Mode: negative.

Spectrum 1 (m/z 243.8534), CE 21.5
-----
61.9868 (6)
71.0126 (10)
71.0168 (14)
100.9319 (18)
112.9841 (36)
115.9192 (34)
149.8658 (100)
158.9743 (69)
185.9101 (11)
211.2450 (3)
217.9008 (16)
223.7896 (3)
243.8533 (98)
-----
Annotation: Reads as inorganic or metal-containing ion. Retention time: 1728 s.

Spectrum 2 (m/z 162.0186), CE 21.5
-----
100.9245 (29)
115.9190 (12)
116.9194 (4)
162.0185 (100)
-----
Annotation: Reads as inorganic or metal-containing ion. Retention time: 1727 s.

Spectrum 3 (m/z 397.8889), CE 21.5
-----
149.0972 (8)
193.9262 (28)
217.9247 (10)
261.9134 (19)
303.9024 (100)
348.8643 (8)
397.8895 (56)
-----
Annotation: Reads as inorganic or metal-containing ion. Retention time: 1727 s.

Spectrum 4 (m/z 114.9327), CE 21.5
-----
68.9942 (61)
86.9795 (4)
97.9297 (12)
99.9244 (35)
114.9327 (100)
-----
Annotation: Reads as inorganic or metal-containing ion. This scan alone may not settle the call. The spectrum may be mixed. Retention time: 1729 s.

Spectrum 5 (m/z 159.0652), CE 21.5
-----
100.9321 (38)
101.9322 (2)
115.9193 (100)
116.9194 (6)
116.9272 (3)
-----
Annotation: Reads as inorganic or metal-containing ion. The spectrum may be mixed. Retention time: 1727 s.

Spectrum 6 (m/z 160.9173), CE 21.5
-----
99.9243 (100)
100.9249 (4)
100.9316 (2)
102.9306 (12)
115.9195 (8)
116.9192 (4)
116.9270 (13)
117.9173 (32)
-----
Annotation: Reads as inorganic or metal-containing ion. The spectrum may be mixed. Retention time: 1728 s.

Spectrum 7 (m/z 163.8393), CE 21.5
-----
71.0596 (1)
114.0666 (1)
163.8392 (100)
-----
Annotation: Reads as inorganic or metal-containing ion. This scan alone may not settle the call. Retention time: 1729 s.

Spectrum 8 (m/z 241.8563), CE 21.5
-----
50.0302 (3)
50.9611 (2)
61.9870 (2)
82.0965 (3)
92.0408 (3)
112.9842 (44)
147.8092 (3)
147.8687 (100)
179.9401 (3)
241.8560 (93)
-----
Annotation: Reads as inorganic or metal-containing ion. This scan alone may not settle the call. Retention time: 1728 s.

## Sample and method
Sample origin: Solanum lycopersicum
MS platform: Thermo Q Exactive Plus Orbitrap
Study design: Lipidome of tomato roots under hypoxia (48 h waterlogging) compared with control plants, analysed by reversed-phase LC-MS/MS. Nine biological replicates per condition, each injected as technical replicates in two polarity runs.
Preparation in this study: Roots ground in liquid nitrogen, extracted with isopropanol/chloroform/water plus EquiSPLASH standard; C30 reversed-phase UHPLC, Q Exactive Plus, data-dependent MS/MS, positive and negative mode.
Treatment: hypoxia (48 h waterlogging)
Method: C30 reversed phase, negative mode
Material: roots
Extract: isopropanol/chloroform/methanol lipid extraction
Strain: Moneymaker
Data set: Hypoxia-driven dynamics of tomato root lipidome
